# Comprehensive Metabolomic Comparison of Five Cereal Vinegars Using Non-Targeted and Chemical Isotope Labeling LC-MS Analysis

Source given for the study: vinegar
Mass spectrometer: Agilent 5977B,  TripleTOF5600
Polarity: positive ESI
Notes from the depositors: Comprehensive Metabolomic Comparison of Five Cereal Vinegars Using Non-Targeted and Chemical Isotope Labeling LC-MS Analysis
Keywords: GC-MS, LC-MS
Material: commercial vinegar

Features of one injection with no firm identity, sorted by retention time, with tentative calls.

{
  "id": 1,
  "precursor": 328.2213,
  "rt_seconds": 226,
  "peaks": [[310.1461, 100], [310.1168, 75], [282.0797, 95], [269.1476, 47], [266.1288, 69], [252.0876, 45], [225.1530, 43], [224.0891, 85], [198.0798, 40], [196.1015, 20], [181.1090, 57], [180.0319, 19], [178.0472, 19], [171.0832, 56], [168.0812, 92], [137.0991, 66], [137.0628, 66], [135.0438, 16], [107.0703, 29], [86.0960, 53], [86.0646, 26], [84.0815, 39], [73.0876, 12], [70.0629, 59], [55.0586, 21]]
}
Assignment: Ion formula probably C16H30N3O4+. This ion alone may not settle the call.

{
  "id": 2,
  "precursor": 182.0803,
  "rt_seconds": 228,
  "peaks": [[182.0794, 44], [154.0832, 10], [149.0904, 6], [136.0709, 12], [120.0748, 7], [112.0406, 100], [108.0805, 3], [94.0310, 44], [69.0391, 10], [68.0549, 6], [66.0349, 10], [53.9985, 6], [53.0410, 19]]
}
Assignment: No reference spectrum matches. Formula: undetermined. Small ions: 112.0406 C5H6NO2+.

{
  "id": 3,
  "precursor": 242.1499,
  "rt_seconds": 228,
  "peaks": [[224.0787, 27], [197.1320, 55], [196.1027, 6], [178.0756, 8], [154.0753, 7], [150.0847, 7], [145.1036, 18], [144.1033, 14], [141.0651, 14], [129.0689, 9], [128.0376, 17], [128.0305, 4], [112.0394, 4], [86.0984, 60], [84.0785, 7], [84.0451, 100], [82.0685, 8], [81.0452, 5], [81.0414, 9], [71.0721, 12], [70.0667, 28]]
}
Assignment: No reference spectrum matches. Formula: undetermined. Small ions: 144.1033 C7H14NO2+, 84.0451 C4H6NO+, 81.0452 C4H5N2+. Commonly read as 84.0451 (glutamate or glutamine fragment), though other structures fit.

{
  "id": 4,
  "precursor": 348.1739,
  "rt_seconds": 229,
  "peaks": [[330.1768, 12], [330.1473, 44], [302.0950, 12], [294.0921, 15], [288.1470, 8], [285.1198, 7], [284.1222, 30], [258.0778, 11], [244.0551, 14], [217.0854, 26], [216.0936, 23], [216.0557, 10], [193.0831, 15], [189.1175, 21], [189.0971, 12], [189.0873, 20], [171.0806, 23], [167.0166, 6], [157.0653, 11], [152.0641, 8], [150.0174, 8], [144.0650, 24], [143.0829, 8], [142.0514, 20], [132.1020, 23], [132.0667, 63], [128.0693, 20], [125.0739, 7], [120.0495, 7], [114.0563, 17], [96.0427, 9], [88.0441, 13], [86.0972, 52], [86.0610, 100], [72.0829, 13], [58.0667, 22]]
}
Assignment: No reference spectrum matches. Formula: undetermined. Small ions: 132.0667 C5H10NO3+, 114.0563 C5H8NO2+, 86.0972 C5H12N+, 86.0610 C4H8NO+. Commonly read as 86.0972 (leucine or isoleucine immonium), though other structures fit.

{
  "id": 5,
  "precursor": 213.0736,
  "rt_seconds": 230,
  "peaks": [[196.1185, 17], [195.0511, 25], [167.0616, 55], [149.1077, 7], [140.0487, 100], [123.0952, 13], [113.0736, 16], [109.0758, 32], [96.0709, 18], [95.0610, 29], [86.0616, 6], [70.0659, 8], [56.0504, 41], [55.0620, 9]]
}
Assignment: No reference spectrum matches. Formula: undetermined. Small ions: 109.0758 C6H9N2+, 95.0610 C5H7N2+, 70.0659 C4H8N+.

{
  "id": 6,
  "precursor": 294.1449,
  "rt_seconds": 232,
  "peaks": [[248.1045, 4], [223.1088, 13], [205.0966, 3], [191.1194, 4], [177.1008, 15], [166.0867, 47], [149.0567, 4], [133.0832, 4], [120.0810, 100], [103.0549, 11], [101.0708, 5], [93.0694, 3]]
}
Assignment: [M+H]+ of C14H19N3O4; probably Ala-Gly-Phe, CC(N)C(=O)NCC(=O)NC(Cc1ccccc1)C(=O)O or a near isomer.
Ranked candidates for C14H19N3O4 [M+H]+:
  Ala-Gly-Phe, CC(N)C(=O)NCC(=O)NC(Cc1ccccc1)C(=O)O (74%)
  other (26%)
Peaks:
  101.0708 C4H9N2O+
  103.0549 C8H7+
  120.0810 C8H10N+
  166.0867 C9H12NO2+
  223.1088 C11H15N2O3+ (C3H5NO lost)

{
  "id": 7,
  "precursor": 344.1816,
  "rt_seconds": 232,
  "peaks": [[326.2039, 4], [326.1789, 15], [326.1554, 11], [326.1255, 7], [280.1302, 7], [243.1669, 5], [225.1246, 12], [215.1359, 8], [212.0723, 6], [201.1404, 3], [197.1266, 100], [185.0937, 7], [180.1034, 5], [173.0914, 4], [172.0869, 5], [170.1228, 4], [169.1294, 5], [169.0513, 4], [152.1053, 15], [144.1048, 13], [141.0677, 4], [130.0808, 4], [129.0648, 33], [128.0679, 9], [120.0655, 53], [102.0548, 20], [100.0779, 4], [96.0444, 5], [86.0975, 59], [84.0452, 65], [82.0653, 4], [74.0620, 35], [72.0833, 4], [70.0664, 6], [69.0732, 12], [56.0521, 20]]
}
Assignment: Ion formula probably C15H26N3O6+. The call may need more than this one scan.

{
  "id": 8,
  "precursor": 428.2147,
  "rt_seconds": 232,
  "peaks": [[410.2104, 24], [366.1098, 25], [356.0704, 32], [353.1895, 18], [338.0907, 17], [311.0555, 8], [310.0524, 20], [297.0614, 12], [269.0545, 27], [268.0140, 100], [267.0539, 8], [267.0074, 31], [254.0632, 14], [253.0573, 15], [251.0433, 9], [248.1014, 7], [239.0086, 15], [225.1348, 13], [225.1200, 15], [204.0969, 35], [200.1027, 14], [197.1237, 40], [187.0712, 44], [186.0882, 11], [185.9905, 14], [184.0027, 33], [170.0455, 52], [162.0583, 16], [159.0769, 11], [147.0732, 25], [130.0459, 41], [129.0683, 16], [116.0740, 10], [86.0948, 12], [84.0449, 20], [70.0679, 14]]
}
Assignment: The ion is C18H30N5O7+. This scan alone may not settle the call.

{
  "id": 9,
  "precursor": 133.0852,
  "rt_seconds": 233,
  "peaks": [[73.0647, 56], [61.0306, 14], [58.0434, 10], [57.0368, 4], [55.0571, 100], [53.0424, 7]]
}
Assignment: C6H13O3+; most likely C6H12O3 as [M+H]+. No structure assigned. Much of the strong signal is not assigned to this ion.

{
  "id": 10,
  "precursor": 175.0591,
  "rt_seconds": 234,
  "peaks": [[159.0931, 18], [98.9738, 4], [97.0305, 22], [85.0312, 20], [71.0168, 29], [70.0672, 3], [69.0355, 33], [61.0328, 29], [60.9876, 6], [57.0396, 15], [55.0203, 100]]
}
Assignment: Ion formula probably C7H11O5+. The call may need more than this one scan. Much of the strong signal is not assigned to this ion.

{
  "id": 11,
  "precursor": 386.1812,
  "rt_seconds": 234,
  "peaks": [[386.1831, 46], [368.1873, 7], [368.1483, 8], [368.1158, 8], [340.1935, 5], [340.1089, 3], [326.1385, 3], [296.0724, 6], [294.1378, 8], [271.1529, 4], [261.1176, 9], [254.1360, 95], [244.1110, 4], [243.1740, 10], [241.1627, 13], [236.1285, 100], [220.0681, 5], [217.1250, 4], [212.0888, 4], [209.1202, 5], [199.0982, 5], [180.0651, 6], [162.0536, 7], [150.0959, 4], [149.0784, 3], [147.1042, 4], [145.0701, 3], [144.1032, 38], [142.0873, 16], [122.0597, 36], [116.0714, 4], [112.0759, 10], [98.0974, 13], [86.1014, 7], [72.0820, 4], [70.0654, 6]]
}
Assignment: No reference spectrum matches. Formula: undetermined. Small ions: 144.1032 C7H14NO2+, 142.0873 C7H12NO2+, 98.0974 C6H12N+, 70.0654 C4H8N+.

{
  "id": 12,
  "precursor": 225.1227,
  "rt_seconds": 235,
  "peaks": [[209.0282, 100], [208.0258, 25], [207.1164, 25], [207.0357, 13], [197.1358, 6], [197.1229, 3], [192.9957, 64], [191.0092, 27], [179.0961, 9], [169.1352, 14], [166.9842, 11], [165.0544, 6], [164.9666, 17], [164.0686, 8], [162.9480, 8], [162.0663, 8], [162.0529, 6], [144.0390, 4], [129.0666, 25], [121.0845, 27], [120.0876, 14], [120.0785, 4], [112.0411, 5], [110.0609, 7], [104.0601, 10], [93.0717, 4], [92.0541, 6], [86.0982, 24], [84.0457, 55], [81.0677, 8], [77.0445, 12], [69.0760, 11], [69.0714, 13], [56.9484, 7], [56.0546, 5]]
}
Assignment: C11H17N2O3+; most likely C11H16N2O3 as [M+H]+. No structure assigned. Much of the strong signal is not assigned to this ion.

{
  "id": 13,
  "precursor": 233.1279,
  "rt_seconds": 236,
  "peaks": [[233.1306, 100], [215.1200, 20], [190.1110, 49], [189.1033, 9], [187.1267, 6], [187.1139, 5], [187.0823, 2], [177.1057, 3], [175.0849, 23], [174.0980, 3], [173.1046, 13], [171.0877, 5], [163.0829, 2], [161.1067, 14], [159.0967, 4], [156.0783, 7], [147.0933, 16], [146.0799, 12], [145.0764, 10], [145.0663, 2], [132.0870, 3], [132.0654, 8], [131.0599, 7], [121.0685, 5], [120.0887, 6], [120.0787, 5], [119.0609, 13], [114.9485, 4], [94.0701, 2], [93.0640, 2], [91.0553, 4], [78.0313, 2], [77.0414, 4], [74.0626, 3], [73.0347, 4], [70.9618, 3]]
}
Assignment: The ion is C13H17N2O2+. This scan alone may not settle the call.
Ranked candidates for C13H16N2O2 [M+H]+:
  Pirmagrel, O=C(O)CCCCCc1cccc2cncn12 (19%)
  Cc1cccc2c1NC(=O)C1(C)COCC1N2 (3%)
  other (78%)
Peaks:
  91.0553 C7H7+
  119.0609 C7H7N2+
  131.0599 C8H7N2+
  145.0764 C9H9N2+ (C4H8O2 lost)
  161.1067 C10H13N2+ (C3H4O2 lost)
  189.1033 C11H13N2O+ (C2H4O lost)
  190.1110 C11H14N2O+•
  215.1200 C13H15N2O+ (H2O lost)
  233.1306 C13H17N2O2+ (precursor)

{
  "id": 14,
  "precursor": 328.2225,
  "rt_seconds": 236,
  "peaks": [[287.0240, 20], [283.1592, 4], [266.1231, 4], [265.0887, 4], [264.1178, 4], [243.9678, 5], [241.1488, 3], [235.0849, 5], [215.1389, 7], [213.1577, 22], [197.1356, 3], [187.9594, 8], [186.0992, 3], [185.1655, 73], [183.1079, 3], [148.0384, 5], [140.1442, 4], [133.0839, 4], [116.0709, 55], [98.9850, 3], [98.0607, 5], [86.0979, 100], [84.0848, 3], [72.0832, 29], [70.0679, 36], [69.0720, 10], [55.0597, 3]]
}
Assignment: Ion formula probably C16H30N3O4+. This ion alone may not settle the call.

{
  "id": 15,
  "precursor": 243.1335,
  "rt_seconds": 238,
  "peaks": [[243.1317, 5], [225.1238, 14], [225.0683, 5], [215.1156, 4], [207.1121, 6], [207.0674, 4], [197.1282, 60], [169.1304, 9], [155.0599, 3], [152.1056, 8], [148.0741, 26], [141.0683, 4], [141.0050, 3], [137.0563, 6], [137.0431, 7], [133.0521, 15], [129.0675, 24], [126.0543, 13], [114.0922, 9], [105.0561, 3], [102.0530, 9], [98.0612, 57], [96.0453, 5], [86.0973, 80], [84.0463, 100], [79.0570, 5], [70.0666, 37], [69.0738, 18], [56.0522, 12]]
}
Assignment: C11H19N2O4+; most likely C11H18N2O4 as [M+H]+. No structure assigned.
Ranked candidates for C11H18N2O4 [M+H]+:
  3-(5-butan-2-yl-3,6-dioxopiperazin-2-yl)propanoic acid, CCC(C)C1NC(=O)C(CCC(=O)O)NC1=O (8%)
  CC(C)CC1NC(=O)C(CCC(=O)O)NC1=O (6%)
  other (86%)
Peaks:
  86.0973 C5H12N+
  96.0453 C5H6NO+
  98.0612 C5H8NO+
  114.0922 C6H12NO+
  126.0543 C6H8NO2+
  133.0521 C8H7NO+•
  137.0563 C3H9N2O4+
  197.1282 C10H17N2O2+ (CH2O2 lost)
  207.1121 C11H15N2O2+ (2 H2O lost)
  225.1238 C11H17N2O3+ (H2O lost)
  243.1317 C11H19N2O4+ (precursor)

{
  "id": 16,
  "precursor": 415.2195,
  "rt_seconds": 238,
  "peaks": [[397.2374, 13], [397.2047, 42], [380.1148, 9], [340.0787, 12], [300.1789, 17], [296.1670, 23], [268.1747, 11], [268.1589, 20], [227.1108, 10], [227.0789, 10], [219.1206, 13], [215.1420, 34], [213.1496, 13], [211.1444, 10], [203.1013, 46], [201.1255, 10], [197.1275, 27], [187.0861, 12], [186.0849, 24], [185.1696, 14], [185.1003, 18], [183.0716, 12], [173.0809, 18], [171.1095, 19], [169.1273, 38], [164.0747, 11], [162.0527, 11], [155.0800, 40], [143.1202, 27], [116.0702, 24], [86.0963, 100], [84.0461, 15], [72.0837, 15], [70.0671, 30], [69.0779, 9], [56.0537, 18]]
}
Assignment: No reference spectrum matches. Formula: undetermined. Small ions: 116.0702 C5H10NO2+, 86.0963 C5H12N+. Commonly read as 86.0963 (leucine or isoleucine immonium), though other structures fit.
